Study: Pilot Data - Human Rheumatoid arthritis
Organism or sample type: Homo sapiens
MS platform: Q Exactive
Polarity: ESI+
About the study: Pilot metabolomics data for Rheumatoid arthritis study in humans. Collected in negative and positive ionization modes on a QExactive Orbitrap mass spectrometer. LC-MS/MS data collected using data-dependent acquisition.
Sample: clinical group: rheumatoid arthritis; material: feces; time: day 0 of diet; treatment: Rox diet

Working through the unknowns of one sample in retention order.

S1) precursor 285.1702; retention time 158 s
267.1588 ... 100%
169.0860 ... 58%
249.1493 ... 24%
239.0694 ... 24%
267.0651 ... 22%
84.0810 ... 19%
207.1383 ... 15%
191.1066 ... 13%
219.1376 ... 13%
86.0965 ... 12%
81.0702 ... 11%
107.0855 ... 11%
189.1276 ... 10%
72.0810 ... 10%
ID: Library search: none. No formula scored well. Mass differences fit H2O to 267.1588, 2 H2O to 249.1493. By mass alone: 107.0855 C8H11+, 86.0965 C5H12N+, 84.0810 C5H10N+, 81.0702 C6H9+, 72.0810 C4H10N+. Often a marker: 84.0810 (lysine or pipecolate immonium); isomers are possible.

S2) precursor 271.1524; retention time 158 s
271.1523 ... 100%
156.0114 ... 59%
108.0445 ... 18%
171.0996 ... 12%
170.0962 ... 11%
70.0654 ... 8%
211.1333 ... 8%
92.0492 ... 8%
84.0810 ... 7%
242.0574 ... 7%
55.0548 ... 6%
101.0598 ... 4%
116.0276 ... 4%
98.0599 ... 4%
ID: Tentative composition C17H20NO2+. What was isolated is the M+1 isotope of that ion.

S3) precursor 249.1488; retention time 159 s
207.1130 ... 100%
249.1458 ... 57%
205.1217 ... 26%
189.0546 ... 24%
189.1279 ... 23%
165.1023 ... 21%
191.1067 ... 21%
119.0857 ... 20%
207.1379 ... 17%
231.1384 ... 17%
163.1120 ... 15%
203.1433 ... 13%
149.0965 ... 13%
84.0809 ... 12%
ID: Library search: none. No formula scored well. Mass differences fit H2O to 231.1384, C2H2O to 207.1379, CH2O2 to 203.1433, C2H4O2 to 189.1279. By mass alone: 163.1120 C11H15O+, 149.0965 C10H13O+, 119.0857 C9H11+, 84.0809 C5H10N+.

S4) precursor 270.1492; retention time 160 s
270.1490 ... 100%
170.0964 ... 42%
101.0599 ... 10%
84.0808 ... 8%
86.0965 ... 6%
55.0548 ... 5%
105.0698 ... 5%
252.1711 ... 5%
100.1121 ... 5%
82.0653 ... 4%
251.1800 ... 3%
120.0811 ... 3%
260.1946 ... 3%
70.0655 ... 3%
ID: Main product ions: 170.0964 C12H12N+, 105.0698 C8H9+, 101.0599 C5H9O2+, 86.0965 C5H12N+, 84.0808 C5H10N+, 55.0548 C4H7+. C17H20NO2+; most likely C17H20NO2 as [M]+. No structure assigned. Estimated probability 0.73.
Candidates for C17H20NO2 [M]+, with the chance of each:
  O=C(O)CCCC[n+]1ccc(Cc2ccccc2)cc1 (in silico): 0.09
  O=C(O)CCCC[n+]1cccc(Cc2ccccc2)c1 (in silico): 0.08
  not listed: 0.83

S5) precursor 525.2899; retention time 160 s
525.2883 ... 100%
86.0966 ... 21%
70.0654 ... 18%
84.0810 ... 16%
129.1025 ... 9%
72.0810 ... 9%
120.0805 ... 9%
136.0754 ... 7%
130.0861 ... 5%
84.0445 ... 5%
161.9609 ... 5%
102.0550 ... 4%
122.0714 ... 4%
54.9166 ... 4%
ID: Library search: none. No formula scored well. By mass alone: 136.0754 C8H10NO+, 130.0861 C6H12NO2+, 129.1025 C6H13N2O+, 120.0805 C8H10N+, 86.0966 C5H12N+, 84.0810 C5H10N+, 72.0810 C4H10N+, 70.0654 C4H8N+. Often a marker: 136.0754 (tyrosine immonium), 120.0805 (phenylalanine immonium), 86.0966 (leucine or isoleucine immonium); isomers are possible.

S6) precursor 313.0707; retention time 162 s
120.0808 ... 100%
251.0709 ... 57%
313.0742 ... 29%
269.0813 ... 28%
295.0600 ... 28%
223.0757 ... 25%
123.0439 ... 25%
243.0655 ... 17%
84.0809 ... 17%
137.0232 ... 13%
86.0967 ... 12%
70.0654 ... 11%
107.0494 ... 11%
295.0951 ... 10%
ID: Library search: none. Formula candidates: C9H19N2O6P2+ (87% of fragment height). Mass differences fit H2O to 295.0600, CO2 to 269.0813. By mass alone: 123.0439 C7H7O2+, 120.0808 C8H10N+, 107.0494 C7H7O+, 86.0967 C5H12N+, 84.0809 C5H10N+, 70.0654 C4H8N+. Often a marker: 120.0808 (phenylalanine immonium), 84.0809 (lysine or pipecolate immonium); isomers are possible.

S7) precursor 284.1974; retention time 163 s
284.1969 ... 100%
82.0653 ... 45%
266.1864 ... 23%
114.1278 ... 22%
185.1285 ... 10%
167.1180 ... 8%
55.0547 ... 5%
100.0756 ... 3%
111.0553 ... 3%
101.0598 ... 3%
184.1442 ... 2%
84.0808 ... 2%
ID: Fragment formulas: 266.1864 C14H24N3O2+, 114.1278 C7H16N+, 82.0653 C5H8N+. Tentative composition C14H26N3O3+. Estimated probability 0.66.

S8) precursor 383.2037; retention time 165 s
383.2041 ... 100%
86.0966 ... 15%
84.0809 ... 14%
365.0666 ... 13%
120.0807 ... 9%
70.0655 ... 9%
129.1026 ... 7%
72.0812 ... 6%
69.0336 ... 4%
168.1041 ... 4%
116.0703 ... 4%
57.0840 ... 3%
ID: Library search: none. No formula scored well. By mass alone: 129.1026 C6H13N2O+, 120.0807 C8H10N+, 116.0703 C5H10NO2+, 86.0966 C5H12N+, 84.0809 C5H10N+, 72.0812 C4H10N+, 70.0655 C4H8N+, 69.0336 C4H5O+. Often a marker: 120.0807 (phenylalanine immonium), 86.0966 (leucine or isoleucine immonium), 84.0809 (lysine or pipecolate immonium); isomers are possible.

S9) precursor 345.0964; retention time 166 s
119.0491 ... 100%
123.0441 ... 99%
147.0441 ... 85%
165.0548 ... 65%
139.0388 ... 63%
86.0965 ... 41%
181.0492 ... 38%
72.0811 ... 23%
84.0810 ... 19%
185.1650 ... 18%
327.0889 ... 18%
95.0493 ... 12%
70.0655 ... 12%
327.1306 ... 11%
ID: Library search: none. Formula candidates: C10H21N2O9S+ (93% of fragment height). By mass alone: 139.0388 C7H7O3+, 123.0441 C7H7O2+, 95.0493 C6H7O+, 86.0965 C5H12N+, 84.0810 C5H10N+, 72.0811 C4H10N+, 70.0655 C4H8N+. Often a marker: 86.0965 (leucine or isoleucine immonium), 84.0810 (lysine or pipecolate immonium); isomers are possible.

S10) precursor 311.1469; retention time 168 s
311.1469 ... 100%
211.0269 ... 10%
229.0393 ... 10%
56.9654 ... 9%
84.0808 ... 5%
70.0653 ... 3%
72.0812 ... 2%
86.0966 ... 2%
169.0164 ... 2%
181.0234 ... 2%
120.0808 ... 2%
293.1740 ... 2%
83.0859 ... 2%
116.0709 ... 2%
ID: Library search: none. No formula scored well. By mass alone: 120.0808 C8H10N+, 116.0709 C5H10NO2+, 86.0966 C5H12N+, 84.0808 C5H10N+, 83.0859 C6H11+, 72.0812 C4H10N+, 70.0653 C4H8N+. Often a marker: 120.0808 (phenylalanine immonium), 86.0966 (leucine or isoleucine immonium), 84.0808 (lysine or pipecolate immonium); isomers are possible.

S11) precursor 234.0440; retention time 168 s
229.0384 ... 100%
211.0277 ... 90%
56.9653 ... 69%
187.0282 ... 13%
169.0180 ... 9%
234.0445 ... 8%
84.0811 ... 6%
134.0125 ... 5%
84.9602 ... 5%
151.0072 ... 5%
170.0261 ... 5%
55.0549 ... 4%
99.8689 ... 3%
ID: Probably not a sample metabolite as such: calcium adduct ion, CaC10H12NO3+. Estimated probability 0.85.

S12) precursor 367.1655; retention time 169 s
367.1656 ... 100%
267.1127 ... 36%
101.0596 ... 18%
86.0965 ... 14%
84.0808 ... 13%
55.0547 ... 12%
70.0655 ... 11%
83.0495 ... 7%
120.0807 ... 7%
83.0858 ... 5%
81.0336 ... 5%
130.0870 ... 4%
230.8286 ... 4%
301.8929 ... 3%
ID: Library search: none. Formula candidates: C21H23N2O4+ (84% of fragment height). If right, neutral C21H22N2O4, [M+H]+. Assuming C21H23N2O4+: main product ions: 267.1127 C16H15N2O2+, 101.0596 C5H9O2+.

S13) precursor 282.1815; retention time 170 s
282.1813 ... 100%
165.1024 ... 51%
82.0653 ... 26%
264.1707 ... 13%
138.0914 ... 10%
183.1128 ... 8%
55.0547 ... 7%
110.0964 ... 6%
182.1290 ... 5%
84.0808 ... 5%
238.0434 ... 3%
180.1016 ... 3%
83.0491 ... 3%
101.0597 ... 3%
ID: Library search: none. Formula candidates: C14H24N3O3+ (83% of fragment height). If right, neutral C14H23N3O3, [M+H]+. Assuming C14H24N3O3+: fragment formulas: 165.1024 C9H13N2O+, 82.0653 C5H8N+. Mass differences fit H2O to 264.1707.

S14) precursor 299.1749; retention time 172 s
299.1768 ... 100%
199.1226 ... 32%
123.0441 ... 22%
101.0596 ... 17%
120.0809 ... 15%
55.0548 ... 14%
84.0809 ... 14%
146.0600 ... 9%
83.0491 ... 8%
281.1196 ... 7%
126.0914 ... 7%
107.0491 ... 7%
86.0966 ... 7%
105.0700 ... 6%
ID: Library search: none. Formula candidates: C18H23N2O2+ (81% of fragment height). If right, neutral C18H22N2O2, [M+H]+. Assuming C18H23N2O2+: peaks explained: 199.1226 C13H15N2+, 123.0441 C7H7O2+.

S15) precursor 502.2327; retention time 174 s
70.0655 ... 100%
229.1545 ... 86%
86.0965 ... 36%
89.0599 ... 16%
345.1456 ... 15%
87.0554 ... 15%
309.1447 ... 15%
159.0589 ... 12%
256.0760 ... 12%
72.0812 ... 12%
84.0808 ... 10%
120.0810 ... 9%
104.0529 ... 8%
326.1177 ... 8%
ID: Fragments: 229.1545 C11H21N2O3+, 89.0599 C4H9O2+, 86.0965 C5H12N+, 70.0655 C4H8N+. C21H36N5O7S+; most likely C21H35N5O7S as [M+H]+. No structure assigned. Class: Polypeptides. Estimated probability 0.90.

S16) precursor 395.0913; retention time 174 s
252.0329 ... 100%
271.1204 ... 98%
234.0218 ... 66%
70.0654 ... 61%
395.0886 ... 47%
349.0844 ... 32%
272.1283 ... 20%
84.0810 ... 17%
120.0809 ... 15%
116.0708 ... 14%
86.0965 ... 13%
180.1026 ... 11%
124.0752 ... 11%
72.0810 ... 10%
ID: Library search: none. Formula candidates: C17H19N2O7S+ (97% of fragment height); C19H21Cl2N2O3+ (90% of fragment height). By mass alone: 120.0809 C8H10N+, 116.0708 C5H10NO2+, 86.0965 C5H12N+, 84.0810 C5H10N+, 72.0810 C4H10N+, 70.0654 C4H8N+. Often a marker: 84.0810 (lysine or pipecolate immonium), 70.0654 (proline immonium); isomers are possible.

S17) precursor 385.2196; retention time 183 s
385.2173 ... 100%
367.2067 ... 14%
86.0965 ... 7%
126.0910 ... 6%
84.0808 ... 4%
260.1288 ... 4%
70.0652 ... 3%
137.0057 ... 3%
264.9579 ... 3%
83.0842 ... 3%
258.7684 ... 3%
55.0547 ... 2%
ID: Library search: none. No formula scored well. By mass alone: 86.0965 C5H12N+, 84.0808 C5H10N+, 70.0652 C4H8N+, 55.0547 C4H7+. Often a marker: 86.0965 (leucine or isoleucine immonium), 84.0808 (lysine or pipecolate immonium), 70.0652 (proline immonium); isomers are possible.

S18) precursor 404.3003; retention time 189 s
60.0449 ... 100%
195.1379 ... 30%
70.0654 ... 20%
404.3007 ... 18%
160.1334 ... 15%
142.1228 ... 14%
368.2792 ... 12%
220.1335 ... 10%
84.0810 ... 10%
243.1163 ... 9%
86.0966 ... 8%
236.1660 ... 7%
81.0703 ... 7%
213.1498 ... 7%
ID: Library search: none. Formula candidates: C21H42NO6+ (79% of fragment height). Assuming C21H42NO6+: peaks explained: 368.2792 C21H38NO4+, 220.1335 C13H18NO2+, 195.1379 C12H19O2+, 160.1334 C8H18NO2+, 81.0703 C6H9+. Mass differences fit 2 H2O to 368.2792.

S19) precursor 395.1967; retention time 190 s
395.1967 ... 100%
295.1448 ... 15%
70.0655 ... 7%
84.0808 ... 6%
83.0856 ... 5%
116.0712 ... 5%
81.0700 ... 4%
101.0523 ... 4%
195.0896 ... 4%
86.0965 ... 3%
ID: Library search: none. Formula candidates: C23H27N2O4+ (91% of fragment height). If right, neutral C23H26N2O4, [M+H]+. Assuming C23H27N2O4+: assigned ions: 295.1448 C18H19N2O2+, 70.0655 C4H8N+.

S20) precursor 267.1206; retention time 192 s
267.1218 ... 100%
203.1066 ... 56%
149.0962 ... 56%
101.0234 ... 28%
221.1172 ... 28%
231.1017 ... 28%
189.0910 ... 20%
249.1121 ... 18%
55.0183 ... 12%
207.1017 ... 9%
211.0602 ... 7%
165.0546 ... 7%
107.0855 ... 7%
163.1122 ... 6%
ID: Peaks explained: 203.1066 C13H15O2+, 149.0962 C10H13O+. Tentative composition C14H19O5+. Estimated probability 0.79.

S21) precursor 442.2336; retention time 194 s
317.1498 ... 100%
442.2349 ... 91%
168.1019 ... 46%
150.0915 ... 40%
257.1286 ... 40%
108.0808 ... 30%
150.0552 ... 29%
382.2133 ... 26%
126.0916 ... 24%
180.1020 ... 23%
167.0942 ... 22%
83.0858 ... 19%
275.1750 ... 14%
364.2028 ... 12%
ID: Fragments: 317.1498 C17H21N2O4+, 257.1286 C15H17N2O2+, 168.1019 C9H14NO2+, 150.0915 C9H12NO+, 150.0552 C8H8NO2+, 108.0808 C7H10N+. Tentative composition C24H32N3O5+. Estimated probability 0.83.

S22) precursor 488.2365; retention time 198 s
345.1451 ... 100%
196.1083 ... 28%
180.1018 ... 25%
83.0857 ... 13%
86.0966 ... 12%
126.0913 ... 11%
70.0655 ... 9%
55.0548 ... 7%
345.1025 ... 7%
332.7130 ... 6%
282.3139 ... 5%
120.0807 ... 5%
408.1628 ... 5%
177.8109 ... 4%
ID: Assigned ions: 345.1451 C18H21N2O5+, 196.1083 C9H14N3O2+, 180.1018 C10H14NO2+, 126.0913 C7H12NO+, 86.0966 C5H12N+, 83.0857 C6H11+. Tentative composition C25H34N3O7+. Estimated probability 0.63.

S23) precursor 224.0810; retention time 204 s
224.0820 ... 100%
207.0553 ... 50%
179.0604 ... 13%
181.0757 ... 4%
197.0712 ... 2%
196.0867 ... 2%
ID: Assigned ions: 207.0553 C13H7N2O+, 179.0604 C12H7N2+. Likely phenazine-1-carboxamide, NC(=O)c1cccc2nc3ccccc3nc12 (C13H9N3O, [M+H]+). Class: Diazanaphthalenes. Estimated probability 0.85.
Candidates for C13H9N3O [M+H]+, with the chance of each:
  phenazine-1-carboxamide, NC(=O)c1cccc2nc3ccccc3nc12: 0.85
  not listed: 0.15

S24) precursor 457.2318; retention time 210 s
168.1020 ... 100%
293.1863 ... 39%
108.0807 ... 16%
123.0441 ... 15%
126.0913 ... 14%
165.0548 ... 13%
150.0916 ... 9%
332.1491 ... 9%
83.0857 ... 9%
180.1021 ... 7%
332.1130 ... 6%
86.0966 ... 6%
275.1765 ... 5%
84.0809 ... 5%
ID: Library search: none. No formula scored well. By mass alone: 150.0916 C9H12NO+, 126.0913 C7H12NO+, 123.0441 C7H7O2+, 108.0807 C7H10N+, 86.0966 C5H12N+, 83.0857 C6H11+.

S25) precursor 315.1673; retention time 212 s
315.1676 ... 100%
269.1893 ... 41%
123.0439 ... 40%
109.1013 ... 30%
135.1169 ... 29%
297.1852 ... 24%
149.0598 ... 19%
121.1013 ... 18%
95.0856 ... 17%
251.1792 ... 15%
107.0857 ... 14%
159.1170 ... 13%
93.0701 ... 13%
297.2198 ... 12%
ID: Tentative composition C16H24N2NaO3+. A better scan would help confirm this. Estimated probability 0.74.

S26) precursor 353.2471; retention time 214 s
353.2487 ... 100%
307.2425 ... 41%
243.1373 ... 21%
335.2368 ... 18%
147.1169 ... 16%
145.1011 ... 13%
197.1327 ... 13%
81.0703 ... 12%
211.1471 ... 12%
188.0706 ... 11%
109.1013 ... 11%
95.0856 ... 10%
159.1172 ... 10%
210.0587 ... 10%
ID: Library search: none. No formula scored well. Mass differences fit H2O to 335.2368, CH2O2 to 307.2425. By mass alone: 159.1172 C12H15+, 147.1169 C11H15+, 145.1011 C11H13+, 109.1013 C8H13+, 95.0856 C7H11+, 81.0703 C6H9+.

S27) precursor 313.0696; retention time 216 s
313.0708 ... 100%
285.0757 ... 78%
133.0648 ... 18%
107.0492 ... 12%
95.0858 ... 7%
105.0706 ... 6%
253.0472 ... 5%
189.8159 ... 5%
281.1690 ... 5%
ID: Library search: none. Formula candidates: C9H17N2O8S+ (67% of fragment height); C17H13O6+ (67% of fragment height); C11H14N4O5P+ (76% of fragment height). Mass differences fit CO to 285.0757. By mass alone: 107.0492 C7H7O+, 95.0858 C7H11+.

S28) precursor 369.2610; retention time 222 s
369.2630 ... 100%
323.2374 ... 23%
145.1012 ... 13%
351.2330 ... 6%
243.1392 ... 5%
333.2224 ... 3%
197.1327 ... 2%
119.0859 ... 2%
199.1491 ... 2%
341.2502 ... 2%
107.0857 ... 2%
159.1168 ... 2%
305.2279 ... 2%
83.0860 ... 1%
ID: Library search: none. No formula scored well. By mass alone: 159.1168 C12H15+, 145.1012 C11H13+, 119.0859 C9H11+, 107.0857 C8H11+, 83.0860 C6H11+.

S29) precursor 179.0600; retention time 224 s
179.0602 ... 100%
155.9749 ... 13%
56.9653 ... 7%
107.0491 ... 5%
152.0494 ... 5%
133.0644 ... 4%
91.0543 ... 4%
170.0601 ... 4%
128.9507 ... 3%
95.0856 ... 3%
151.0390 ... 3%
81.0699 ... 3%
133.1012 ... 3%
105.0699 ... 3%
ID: Tentative composition C12H7N2+. Possibly formed in the source.
